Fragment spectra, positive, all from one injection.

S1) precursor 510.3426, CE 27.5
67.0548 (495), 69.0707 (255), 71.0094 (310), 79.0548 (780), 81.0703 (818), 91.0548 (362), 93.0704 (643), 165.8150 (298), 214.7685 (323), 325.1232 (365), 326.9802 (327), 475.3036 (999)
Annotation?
The ion is C28H48NO7+. Confidence 0.91.
Assigned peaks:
- 67.0548 = C5H7+
- 69.0707 = C5H9+
- 79.0548 = C6H7+
- 81.0703 = C6H9+
- 91.0548 = C7H7+
- 93.0704 = C7H9+

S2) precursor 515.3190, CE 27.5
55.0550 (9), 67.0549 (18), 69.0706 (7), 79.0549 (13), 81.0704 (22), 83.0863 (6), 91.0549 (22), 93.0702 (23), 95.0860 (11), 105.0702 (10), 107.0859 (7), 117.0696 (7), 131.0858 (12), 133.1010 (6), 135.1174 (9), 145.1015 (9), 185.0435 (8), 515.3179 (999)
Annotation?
Tentative formulas, best first: C25H48NaO9+ (score 0.34, explains 82%). Fragments with one fitting formula: 145.1015 C11H13+, 135.1174 C10H15+, 133.1010 C10H13+, 131.0858 C10H11+, 117.0696 C9H9+, 107.0859 C8H11+, 105.0702 C8H9+, 95.0860 C7H11+, 93.0702 C7H9+, 91.0549 C7H7+, 83.0863 C6H11+, 81.0704 C6H9+, 79.0549 C6H7+, 67.0549 C5H7+. Possible markers: 91.0549 (benzyl or tropylium).

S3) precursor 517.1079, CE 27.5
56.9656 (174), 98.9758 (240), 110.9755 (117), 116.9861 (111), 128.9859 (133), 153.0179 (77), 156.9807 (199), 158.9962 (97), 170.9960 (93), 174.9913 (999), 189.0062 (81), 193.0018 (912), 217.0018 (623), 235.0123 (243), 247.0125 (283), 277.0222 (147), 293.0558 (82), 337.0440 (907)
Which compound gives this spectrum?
Precursor loses C6H12O6 to 337.0440, C12H20O10 to 193.0018.

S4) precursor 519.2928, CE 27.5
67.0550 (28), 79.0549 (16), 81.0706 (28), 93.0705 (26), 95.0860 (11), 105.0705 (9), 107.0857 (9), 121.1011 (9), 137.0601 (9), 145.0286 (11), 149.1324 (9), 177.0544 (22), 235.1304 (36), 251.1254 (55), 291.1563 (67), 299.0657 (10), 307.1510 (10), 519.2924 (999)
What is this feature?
Ion C27H44NaO8+, likely [M+Na]+ of C27H44O8; structure open. Confidence 0.74.
Assigned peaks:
- 67.0550 = C5H7+
- 79.0549 = C6H7+
- 81.0706 = C6H9+
- 93.0705 = C7H9+
- 95.0860 = C7H11+
- 105.0705 = C8H9+
- 107.0857 = C8H11+
- 121.1011 = C9H13+
- 137.0601 = C8H9O2+
- 145.0286 = C9H5O2+
- 149.1324 = C11H17+
- 177.0544 = C10H9O3+
- 235.1304 = C12H20NaO3+
- 251.1254 = C12H20NaO4+
- 291.1563 = C15H24NaO4+
- 307.1510 = C15H24NaO5+
- 519.2924 = precursor

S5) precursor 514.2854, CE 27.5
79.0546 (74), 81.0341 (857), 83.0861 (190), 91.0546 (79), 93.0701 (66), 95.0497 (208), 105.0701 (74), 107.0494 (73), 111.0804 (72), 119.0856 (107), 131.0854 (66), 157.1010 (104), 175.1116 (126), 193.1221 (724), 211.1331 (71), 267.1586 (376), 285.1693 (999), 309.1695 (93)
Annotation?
Ion C22H44NO12+, likely [M+NH4]+ of C22H40O12; structure open. Confidence 0.96.
Assigned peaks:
- 79.0546 = C6H7+
- 81.0341 = C5H5O+
- 83.0861 = C6H11+
- 91.0546 = C7H7+
- 93.0701 = C7H9+
- 95.0497 = C6H7O+
- 105.0701 = C8H9+
- 107.0494 = C7H7O+
- 111.0804 = C7H11O+
- 119.0856 = C9H11+
- 131.0854 = C10H11+
- 157.1010 = C12H13+
- 175.1116 = C12H15O+
- 193.1221 = C12H17O2+
- 211.1331 = C12H19O3+
- 267.1586 = C15H23O4+

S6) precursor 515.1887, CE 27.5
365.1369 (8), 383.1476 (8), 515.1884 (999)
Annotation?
The ion is C25H32NaO10+. Confidence 0.98.
Assigned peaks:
- 365.1369 = C20H22NaO5+
- 383.1476 = C20H24NaO6+
- 515.1884 = precursor

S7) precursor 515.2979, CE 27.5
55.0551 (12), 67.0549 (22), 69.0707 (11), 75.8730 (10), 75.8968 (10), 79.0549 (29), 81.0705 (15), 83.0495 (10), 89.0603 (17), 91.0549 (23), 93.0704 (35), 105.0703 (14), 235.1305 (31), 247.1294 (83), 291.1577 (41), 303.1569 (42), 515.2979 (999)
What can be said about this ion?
Ion C28H44NaO7+, likely [M+Na]+ of C28H44O7; structure open. Confidence 0.85.
Assigned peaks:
- 55.0551 = C4H7+
- 67.0549 = C5H7+
- 69.0707 = C5H9+
- 79.0549 = C6H7+
- 81.0705 = C6H9+
- 83.0495 = C5H7O+
- 91.0549 = C7H7+
- 93.0704 = C7H9+
- 105.0703 = C8H9+
- 235.1305 = C12H20NaO3+
- 291.1577 = C15H24NaO4+
- 303.1569 = C16H24NaO4+
- 515.2979 = precursor

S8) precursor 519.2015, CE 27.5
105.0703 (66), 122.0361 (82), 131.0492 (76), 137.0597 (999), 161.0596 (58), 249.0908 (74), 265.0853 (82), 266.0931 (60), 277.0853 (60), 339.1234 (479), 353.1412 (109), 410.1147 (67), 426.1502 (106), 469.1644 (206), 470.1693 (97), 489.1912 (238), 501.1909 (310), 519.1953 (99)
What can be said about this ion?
Tentative composition C30H31O8+. Confidence 0.58.
Assigned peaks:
- 105.0703 = C8H9+
- 131.0492 = C9H7O+
- 137.0597 = C8H9O2+
- 161.0596 = C10H9O2+
- 249.0908 = C17H13O2+
- 265.0853 = C17H13O3+
- 277.0853 = C18H13O3+
- 339.1234 = C20H19O5+
- 469.1644 = C29H25O6+ (CH6O2 lost)
- 489.1912 = C29H29O7+ (CH2O lost)
- 501.1909 = C30H29O7+ (H2O lost)

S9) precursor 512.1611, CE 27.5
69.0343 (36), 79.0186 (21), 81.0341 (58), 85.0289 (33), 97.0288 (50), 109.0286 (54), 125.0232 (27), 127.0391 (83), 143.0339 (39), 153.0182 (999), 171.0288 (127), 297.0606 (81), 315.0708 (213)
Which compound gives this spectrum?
[M+NH4]+ of C19H26O15; a weak lead is 6-O-Galloylsucrose, O=C(OCC1OC(OC2(CO)OC(CO)C(O)C2O)C(O)C(O)C1O)c1cc(O)c(O)c(O)c1 or something close to it. Confidence 0.53.
Assigned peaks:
- 81.0341 = C5H5O+
- 97.0288 = C5H5O2+
- 109.0286 = C6H5O2+
- 127.0391 = C6H7O3+
- 153.0182 = C7H5O4+
- 171.0288 = C7H7O5+
- 315.0708 = C13H15O9+
Ranked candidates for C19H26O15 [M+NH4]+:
- 25% 6-O-Galloylsucrose, O=C(OCC1OC(OC2(CO)OC(CO)C(O)C2O)C(O)C(O)C1O)c1cc(O)c(O)c(O)c1
- 8% 6a(2)-O-Galloylsucrose, O=C(OCC1OC(CO)(OC2OC(CO)C(O)C(O)C2O)C(O)C1O)c1cc(O)c(O)c(O)c1
- 67% other

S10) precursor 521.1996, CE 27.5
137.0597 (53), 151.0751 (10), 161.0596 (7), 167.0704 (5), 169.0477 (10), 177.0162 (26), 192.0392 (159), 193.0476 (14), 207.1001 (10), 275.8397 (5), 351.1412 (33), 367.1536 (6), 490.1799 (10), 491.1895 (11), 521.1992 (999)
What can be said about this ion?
Tentative composition C24H34NaO11+. Confidence 0.70.
Assigned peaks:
- 137.0597 = C8H9O2+
- 151.0751 = C9H11O2+
- 161.0596 = C10H9O2+
- 169.0477 = C6H10NaO4+
- 177.0162 = C7H6NaO4+
- 192.0392 = C8H9NaO4+•
- 193.0476 = C8H10NaO4+
- 207.1001 = C10H16NaO3+
- 351.1412 = C16H24NaO7+
- 491.1895 = C23H32NaO10+ (CH2O lost)
- 521.1992 = precursor

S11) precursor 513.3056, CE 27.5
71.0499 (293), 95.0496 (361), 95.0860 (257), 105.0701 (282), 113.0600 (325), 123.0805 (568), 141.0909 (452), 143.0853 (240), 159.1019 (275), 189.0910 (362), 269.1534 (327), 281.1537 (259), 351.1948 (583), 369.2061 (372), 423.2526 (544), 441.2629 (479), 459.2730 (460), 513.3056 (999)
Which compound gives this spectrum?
Ion C27H45O9+, likely [M+H]+ of C27H44O9; structure open. Likely class: Steroids and steroid derivatives. Confidence 0.93.
Assigned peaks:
- 71.0499 = C4H7O+
- 95.0496 = C6H7O+
- 95.0860 = C7H11+
- 105.0701 = C8H9+
- 113.0600 = C6H9O2+
- 123.0805 = C8H11O+
- 141.0909 = C8H13O2+
- 143.0853 = C11H11+
- 159.1019 = C8H15O3+
- 189.0910 = C12H13O2+
- 269.1534 = C18H21O2+
- 281.1537 = C19H21O2+
- 423.2526 = C27H35O4+ (H10O5 lost)
- 441.2629 = C27H37O5+ (H8O4 lost)
- 459.2730 = C27H39O6+ (3 H2O lost)
- 513.3056 = precursor

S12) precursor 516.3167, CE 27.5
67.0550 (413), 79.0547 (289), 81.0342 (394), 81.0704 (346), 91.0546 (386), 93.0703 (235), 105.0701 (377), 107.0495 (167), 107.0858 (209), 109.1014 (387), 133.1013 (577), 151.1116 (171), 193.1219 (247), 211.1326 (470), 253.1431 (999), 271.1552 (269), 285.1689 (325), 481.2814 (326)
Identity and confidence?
Tentative composition C26H46NO9+. Confidence 0.84.
Assigned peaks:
- 67.0550 = C5H7+
- 79.0547 = C6H7+
- 81.0342 = C5H5O+
- 81.0704 = C6H9+
- 91.0546 = C7H7+
- 93.0703 = C7H9+
- 105.0701 = C8H9+
- 107.0495 = C7H7O+
- 107.0858 = C8H11+
- 109.1014 = C8H13+
- 133.1013 = C10H13+
- 151.1116 = C10H15O+
- 193.1219 = C12H17O2+
- 211.1326 = C12H19O3+
- 253.1431 = C14H21O4+
- 271.1552 = C14H23O5+
- 285.1689 = C15H25O5+
- 481.2814 = C26H41O8+ (H2O + NH3 lost)

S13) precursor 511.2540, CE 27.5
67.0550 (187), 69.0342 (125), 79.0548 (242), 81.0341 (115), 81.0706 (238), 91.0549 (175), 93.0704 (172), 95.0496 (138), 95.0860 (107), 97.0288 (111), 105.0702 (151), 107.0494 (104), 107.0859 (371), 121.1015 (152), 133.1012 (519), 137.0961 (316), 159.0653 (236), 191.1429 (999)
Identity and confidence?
Tentative composition C26H39O10+. Confidence 0.90.
Assigned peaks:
- 67.0550 = C5H7+
- 69.0342 = C4H5O+
- 79.0548 = C6H7+
- 81.0341 = C5H5O+
- 81.0706 = C6H9+
- 91.0549 = C7H7+
- 93.0704 = C7H9+
- 95.0496 = C6H7O+
- 95.0860 = C7H11+
- 97.0288 = C5H5O2+
- 105.0702 = C8H9+
- 107.0494 = C7H7O+
- 107.0859 = C8H11+
- 121.1015 = C9H13+
- 133.1012 = C10H13+
- 137.0961 = C9H13O+
- 159.0653 = C7H11O4+
- 191.1429 = C13H19O+

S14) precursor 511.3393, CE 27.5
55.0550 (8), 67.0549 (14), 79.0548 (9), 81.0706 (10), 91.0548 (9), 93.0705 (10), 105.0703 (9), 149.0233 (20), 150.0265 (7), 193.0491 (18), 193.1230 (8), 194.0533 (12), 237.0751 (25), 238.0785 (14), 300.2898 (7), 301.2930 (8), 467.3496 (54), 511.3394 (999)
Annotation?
[M+Na]+ of C30H48O5; a weak lead is Asiatic Acid, CC1CCC2(C(=O)O)CCC3(C)C(=CCC4C5(C)CC(O)C(O)C(C)(CO)C5CCC43C)C2C1C or something close to it. Confidence 0.51.
Assigned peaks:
- 55.0550 = C4H7+
- 67.0549 = C5H7+
- 79.0548 = C6H7+
- 81.0706 = C6H9+
- 91.0548 = C7H7+
- 93.0705 = C7H9+
- 105.0703 = C8H9+
- 149.0233 = C8H5O3+
- 193.0491 = C10H9O4+
- 193.1230 = C12H17O2+
- 237.0751 = C12H13O5+
- 467.3496 = C29H48NaO3+ (CO2 lost)
- 511.3394 = precursor
Ranked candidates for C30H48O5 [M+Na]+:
- 20% euscaphic acid, CC1CCC2(C(=O)O)CCC3(C)C(=CCC4C5(C)CC(O)C(O)C(C)(C)C5CCC43C)C2C1(C)O
- 19% Asiatic Acid, CC1CCC2(C(=O)O)CCC3(C)C(=CCC4C5(C)CC(O)C(O)C(C)(CO)C5CCC43C)C2C1C
- 4% bayogenin, CC1(C)CCC2(C(=O)O)CCC3(C)C(=CCC4C5(C)CC(O)C(O)C(C)(CO)C5CCC43C)C2C1
- 4% uncaric acid, CC1CCC2(C(=O)O)CCC3(C)C(=CCC4C5(C)CCC(O)C(C)(C)C5C(O)CC43C)C2C1(C)O
- 53% other

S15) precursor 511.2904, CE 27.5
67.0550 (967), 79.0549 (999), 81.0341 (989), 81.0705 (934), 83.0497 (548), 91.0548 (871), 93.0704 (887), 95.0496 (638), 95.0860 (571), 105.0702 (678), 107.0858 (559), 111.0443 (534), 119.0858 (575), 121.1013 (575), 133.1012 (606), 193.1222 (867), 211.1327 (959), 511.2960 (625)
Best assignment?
Fragments with one fitting formula: 133.1012 C10H13+, 121.1013 C9H13+, 119.0858 C9H11+, 111.0443 C6H7O2+, 107.0858 C8H11+, 105.0702 C8H9+, 95.0860 C7H11+, 95.0496 C6H7O+, 93.0704 C7H9+, 91.0548 C7H7+, 83.0497 C5H7O+, 81.0705 C6H9+, 81.0341 C5H5O+, 79.0549 C6H7+. Possible markers: 91.0548 (benzyl or tropylium).

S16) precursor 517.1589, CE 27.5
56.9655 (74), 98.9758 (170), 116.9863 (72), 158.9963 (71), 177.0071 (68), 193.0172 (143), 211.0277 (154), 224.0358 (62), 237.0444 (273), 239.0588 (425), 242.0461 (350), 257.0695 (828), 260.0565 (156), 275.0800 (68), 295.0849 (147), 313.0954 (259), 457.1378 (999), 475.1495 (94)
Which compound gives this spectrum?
Reads as metal adduct ion. Confidence 0.59.

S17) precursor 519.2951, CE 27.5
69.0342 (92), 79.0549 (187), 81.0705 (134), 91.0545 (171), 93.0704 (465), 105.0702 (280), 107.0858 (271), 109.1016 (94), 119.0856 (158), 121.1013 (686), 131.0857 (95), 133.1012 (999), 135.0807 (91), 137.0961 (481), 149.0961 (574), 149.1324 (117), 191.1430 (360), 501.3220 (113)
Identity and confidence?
Tentative composition C29H43O8+. Confidence 0.84.
Assigned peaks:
- 69.0342 = C4H5O+
- 79.0549 = C6H7+
- 81.0705 = C6H9+
- 91.0545 = C7H7+
- 93.0704 = C7H9+
- 105.0702 = C8H9+
- 107.0858 = C8H11+
- 109.1016 = C8H13+
- 119.0856 = C9H11+
- 121.1013 = C9H13+
- 131.0857 = C10H11+
- 133.1012 = C10H13+
- 135.0807 = C9H11O+
- 137.0961 = C9H13O+
- 149.0961 = C10H13O+
- 149.1324 = C11H17+
- 191.1430 = C13H19O+

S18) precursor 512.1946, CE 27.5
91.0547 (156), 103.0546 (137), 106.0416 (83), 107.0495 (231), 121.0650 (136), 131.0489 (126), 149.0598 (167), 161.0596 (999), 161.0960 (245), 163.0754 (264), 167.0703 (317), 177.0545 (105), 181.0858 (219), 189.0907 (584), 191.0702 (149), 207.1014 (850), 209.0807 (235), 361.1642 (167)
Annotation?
Tentative composition C24H34NO9S+. Confidence 0.79.
Assigned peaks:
- 91.0547 = C7H7+
- 103.0546 = C8H7+
- 107.0495 = C7H7O+
- 121.0650 = C8H9O+
- 131.0489 = C9H7O+
- 149.0598 = C9H9O2+
- 161.0596 = C10H9O2+
- 161.0960 = C11H13O+
- 163.0754 = C10H11O2+
- 167.0703 = C9H11O3+
- 177.0545 = C10H9O3+
- 181.0858 = C10H13O3+
- 189.0907 = C12H13O2+
- 191.0702 = C11H11O3+
- 207.1014 = C12H15O3+
- 209.0807 = C11H13O4+
- 361.1642 = C20H25O6+

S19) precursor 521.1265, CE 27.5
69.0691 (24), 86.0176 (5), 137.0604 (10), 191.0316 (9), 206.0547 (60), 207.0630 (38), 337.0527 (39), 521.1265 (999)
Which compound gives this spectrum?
[M+Na]+ of C22H26O13; a weak lead is COc1cc(OC)c(OC2OC(COC(=O)c3cc(O)c(O)c(O)c3)C(O)C(O)C2O)c(OC)c1 or something close to it. Likely class: Organooxygen compounds. Confidence 0.51.
Assigned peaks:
- 69.0691 = C5H9+
- 137.0604 = C8H9O2+
- 191.0316 = C8H8NaO4+
- 206.0547 = C9H11NaO4+•
- 207.0630 = C9H12NaO4+
- 337.0527 = C13H14NaO9+
- 521.1265 = precursor
Ranked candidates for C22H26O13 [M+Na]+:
- 21% COc1cc(OC2OC(COC(=O)c3cc(O)c(O)c(O)c3)C(O)C(O)C2O)cc(OC)c1OC
- 9% COc1cc(OC)c(OC2OC(COC(=O)c3cc(O)c(O)c(O)c3)C(O)C(O)C2O)c(OC)c1
- 8% COc1cc(CO)cc(OC)c1OC1OC(COC(=O)c2cc(O)c(O)c(O)c2)C(O)C(O)C1O (in silico)
- 62% other

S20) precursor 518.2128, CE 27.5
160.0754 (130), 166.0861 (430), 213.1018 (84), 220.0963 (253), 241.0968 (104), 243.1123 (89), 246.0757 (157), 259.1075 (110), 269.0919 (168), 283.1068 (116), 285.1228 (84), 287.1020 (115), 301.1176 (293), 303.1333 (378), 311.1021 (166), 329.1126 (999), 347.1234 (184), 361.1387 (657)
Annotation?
Tentative formulas, best first: C25H32N3O9+ (score 0.28, explains 96%).

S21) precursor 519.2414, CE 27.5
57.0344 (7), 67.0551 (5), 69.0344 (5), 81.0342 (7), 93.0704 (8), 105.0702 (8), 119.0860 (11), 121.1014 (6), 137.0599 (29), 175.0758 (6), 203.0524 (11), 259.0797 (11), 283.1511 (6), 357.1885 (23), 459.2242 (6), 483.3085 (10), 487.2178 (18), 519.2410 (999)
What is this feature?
Tentative composition C22H40NaO12+. Confidence 0.62.
Assigned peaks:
- 57.0344 = C3H5O+
- 67.0551 = C5H7+
- 69.0344 = C4H5O+
- 81.0342 = C5H5O+
- 93.0704 = C7H9+
- 105.0702 = C8H9+
- 119.0860 = C9H11+
- 121.1014 = C9H13+
- 137.0599 = C8H9O2+
- 175.0758 = C11H11O2+
- 203.0524 = C6H12NaO6+
- 259.0797 = C9H16NaO7+
- 283.1511 = C13H24NaO5+
- 357.1885 = C16H30NaO7+
- 459.2242 = C22H35O10+ (H5NaO2 lost)
- 519.2410 = precursor
Ranked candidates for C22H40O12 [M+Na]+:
- 10% CCCCCCCCCC(=O)OCC1OC(OC2(CO)OC(CO)C(O)C2O)C(O)C(O)C1O
- 90% other

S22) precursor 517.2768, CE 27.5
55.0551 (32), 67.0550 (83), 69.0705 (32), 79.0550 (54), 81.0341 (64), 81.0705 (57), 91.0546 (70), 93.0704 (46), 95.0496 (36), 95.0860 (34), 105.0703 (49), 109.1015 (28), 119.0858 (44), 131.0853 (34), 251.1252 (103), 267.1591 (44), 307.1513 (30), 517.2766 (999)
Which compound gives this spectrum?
Tentative composition C27H42NaO8+. Confidence 0.65.
Assigned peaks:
- 55.0551 = C4H7+
- 67.0550 = C5H7+
- 69.0705 = C5H9+
- 79.0550 = C6H7+
- 81.0341 = C5H5O+
- 81.0705 = C6H9+
- 91.0546 = C7H7+
- 93.0704 = C7H9+
- 95.0496 = C6H7O+
- 95.0860 = C7H11+
- 105.0703 = C8H9+
- 109.1015 = C8H13+
- 119.0858 = C9H11+
- 131.0853 = C10H11+
- 251.1252 = C12H20NaO4+
- 267.1591 = C15H23O4+
- 307.1513 = C15H24NaO5+
- 517.2766 = precursor

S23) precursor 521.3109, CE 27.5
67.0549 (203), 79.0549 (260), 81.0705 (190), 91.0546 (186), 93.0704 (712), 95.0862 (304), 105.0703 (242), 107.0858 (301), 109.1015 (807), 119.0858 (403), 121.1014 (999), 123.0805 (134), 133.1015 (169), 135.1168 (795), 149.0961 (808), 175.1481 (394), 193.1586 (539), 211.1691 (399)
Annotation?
Tentative composition C29H45O8+. Confidence 0.84.
Assigned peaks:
- 67.0549 = C5H7+
- 79.0549 = C6H7+
- 81.0705 = C6H9+
- 91.0546 = C7H7+
- 93.0704 = C7H9+
- 95.0862 = C7H11+
- 105.0703 = C8H9+
- 107.0858 = C8H11+
- 109.1015 = C8H13+
- 119.0858 = C9H11+
- 121.1014 = C9H13+
- 123.0805 = C8H11O+
- 133.1015 = C10H13+
- 135.1168 = C10H15+
- 149.0961 = C10H13O+
- 175.1481 = C13H19+
- 193.1586 = C13H21O+
- 211.1691 = C13H23O2+

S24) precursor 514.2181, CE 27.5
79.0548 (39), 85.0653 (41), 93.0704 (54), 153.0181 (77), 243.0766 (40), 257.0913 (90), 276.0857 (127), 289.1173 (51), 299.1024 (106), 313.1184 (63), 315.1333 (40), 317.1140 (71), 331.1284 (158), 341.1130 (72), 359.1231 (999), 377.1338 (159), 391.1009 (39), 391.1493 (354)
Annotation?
Tentative composition C26H32N3O8+. Confidence 0.59.
Assigned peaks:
- 85.0653 = C5H9O+
- 93.0704 = C7H9+
- 153.0181 = C7H5O4+
- 243.0766 = C13H11N2O3+
- 299.1024 = C16H15N2O4+
- 313.1184 = C17H17N2O4+
- 315.1333 = C17H19N2O4+
- 317.1140 = C16H17N2O5+
- 331.1284 = C17H19N2O5+
- 341.1130 = C18H17N2O5+
- 359.1231 = C18H19N2O6+
- 377.1338 = C18H21N2O7+
- 391.1493 = C19H23N2O7+

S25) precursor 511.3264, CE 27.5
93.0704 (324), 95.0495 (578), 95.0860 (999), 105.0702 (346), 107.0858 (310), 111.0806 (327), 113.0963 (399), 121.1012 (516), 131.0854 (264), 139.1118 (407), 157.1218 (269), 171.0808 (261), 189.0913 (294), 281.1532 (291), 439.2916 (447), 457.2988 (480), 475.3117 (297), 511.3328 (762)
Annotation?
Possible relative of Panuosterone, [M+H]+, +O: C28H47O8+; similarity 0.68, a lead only. Fragments with one fitting formula: 139.1118 C9H15O+, 131.0854 C10H11+, 121.1012 C9H13+, 113.0963 C7H13O+, 111.0806 C7H11O+, 107.0858 C8H11+, 105.0702 C8H9+, 95.0860 C7H11+, 95.0495 C6H7O+, 93.0704 C7H9+.

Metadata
Species named by the depositors: Stachyurus yunnanensis
Instrument: Q Exactive
Data set: Reference metabolome of Stachyurus yunnanensis, several tissues, redundant spectra removed
